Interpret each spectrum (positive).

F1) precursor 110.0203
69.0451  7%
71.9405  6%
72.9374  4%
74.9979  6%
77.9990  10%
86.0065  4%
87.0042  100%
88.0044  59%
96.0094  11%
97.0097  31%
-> Reads as magnesium adduct ion (MgC2H4N3O+). This scan alone may not settle the call. Confidence 0.89. It comes off at 393 s.

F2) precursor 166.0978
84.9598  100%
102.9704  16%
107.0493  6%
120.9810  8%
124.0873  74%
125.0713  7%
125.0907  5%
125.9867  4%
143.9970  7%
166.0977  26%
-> Ion C8H12N3O+, likely [M+H]+ of C8H11N3O; structure open. Some main peaks are unassigned, so the spectrum may be mixed. It comes off at 387 s.

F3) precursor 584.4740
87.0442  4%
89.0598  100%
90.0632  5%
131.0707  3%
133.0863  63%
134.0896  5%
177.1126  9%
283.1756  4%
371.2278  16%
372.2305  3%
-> Tentatively CCCCCCCCCCCCCCOCCOCCOCCOCCOCCOCCOCCOCCO or a related isomer (C30H62O9, [M+NH4]+). Likely class: Organooxygen compounds. Confidence 0.59. It comes off at 390 s.
Candidates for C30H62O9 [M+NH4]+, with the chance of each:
  0.59 CCCCCCCCCCCCCCOCCOCCOCCOCCOCCOCCOCCOCCO
  0.41 other
Peak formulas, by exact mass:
  87.0442 C4H7O2+
  89.0598 C4H9O2+
  133.0863 C6H13O3+
  177.1126 C8H17O4+
  371.2278 C16H35O9+

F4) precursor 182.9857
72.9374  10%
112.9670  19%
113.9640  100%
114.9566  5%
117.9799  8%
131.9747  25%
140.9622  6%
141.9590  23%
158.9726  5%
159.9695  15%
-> Reads as inorganic or metal-containing ion. Confidence 0.80. It comes off at 389 s.

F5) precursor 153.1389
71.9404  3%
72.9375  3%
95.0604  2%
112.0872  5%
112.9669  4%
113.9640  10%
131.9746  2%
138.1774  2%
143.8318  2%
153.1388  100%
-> Tentative composition C9H17N2+. This scan alone may not settle the call. It comes off at 392 s.

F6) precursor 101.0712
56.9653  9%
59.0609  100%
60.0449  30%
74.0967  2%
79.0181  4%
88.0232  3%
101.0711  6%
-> Tentative composition C4H9N2O+. Confidence 0.88. It comes off at 392 s.
Peak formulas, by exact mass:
  59.0609 C2H7N2+ (loss of C2H2O)
  60.0449 C2H6NO+ (loss of C2H3N)
  101.0711 C4H9N2O+ (precursor)

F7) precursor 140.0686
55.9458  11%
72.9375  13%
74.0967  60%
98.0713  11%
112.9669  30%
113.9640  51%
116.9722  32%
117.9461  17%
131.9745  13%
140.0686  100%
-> By mass alone: 98.0713 C4H8N3+. It comes off at 391 s.

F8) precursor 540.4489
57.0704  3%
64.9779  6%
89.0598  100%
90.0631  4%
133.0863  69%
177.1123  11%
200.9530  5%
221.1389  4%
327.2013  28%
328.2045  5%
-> Tentatively CCCCCCCCCCCCCCOCCOCCOCCOCCOCCOCCOCCO or a related isomer (C28H58O8, [M+NH4]+). Likely class: Organooxygen compounds. Confidence 0.59. It comes off at 391 s.
Candidates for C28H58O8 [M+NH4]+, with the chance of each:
  0.59 CCCCCCCCCCCCCCOCCOCCOCCOCCOCCOCCOCCO
  0.41 other
Peak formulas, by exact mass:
  327.2013 C14H31O8+

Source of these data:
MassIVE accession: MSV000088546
